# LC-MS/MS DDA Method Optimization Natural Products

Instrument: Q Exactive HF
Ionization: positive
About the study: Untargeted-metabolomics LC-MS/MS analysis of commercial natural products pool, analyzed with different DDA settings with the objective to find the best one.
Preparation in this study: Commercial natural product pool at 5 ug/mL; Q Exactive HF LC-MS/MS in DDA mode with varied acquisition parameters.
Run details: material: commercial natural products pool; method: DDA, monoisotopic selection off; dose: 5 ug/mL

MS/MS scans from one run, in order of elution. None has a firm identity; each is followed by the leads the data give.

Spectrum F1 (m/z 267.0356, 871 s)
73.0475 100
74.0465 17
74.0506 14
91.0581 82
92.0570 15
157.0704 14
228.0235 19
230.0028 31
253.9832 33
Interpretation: Likely metal adduct ion. This scan alone may not settle the call.

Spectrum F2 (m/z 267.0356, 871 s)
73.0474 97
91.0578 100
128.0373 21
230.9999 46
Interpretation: Likely metal adduct ion. This scan alone may not settle the call.

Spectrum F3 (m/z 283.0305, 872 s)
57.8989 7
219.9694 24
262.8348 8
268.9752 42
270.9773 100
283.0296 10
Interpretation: Likely inorganic or metal-containing ion.

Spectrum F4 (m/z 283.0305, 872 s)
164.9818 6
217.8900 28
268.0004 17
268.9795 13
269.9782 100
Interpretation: Likely inorganic or metal-containing ion.

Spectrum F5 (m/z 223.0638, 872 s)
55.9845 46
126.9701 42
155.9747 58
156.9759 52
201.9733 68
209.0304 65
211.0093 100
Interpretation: Likely inorganic or metal-containing ion. This scan alone may not settle the call.

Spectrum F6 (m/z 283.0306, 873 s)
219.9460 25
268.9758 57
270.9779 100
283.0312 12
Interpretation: Likely inorganic or metal-containing ion. This scan alone may not settle the call.

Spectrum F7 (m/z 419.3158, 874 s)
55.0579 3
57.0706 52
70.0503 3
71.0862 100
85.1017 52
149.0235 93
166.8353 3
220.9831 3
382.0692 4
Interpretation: C26H43O4+; most likely C26H42O4 as [M+H]+. No structure assigned. Class: Benzene and substituted derivatives.
Possible structures for C26H42O4 [M+H]+ (probability): Diisononyl phthalate, CC(C)CCCCCCOC(=O)c1ccccc1C(=O)OCCCCCCC(C)C, p=0.30; Bis(3,5,5-trimethylhexyl) phthalate, CC(CCOC(=O)c1ccccc1C(=O)OCCC(C)CC(C)(C)C)CC(C)(C)C, p=0.05; bis(2,4-dimethylheptyl) benzene-1,2-dicarboxylate, CCCC(C)CC(C)COC(=O)c1ccccc1C(=O)OCC(C)CC(C)CCC, p=0.03; something else, p=0.62

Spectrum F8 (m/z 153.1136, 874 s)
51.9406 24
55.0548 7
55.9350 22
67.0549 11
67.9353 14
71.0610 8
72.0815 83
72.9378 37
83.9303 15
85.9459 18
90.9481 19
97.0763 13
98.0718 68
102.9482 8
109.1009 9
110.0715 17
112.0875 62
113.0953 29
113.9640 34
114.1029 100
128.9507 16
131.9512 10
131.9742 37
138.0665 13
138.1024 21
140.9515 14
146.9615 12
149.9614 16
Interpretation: Composition C7H13N4+; not identified further. This scan alone may not settle the call.
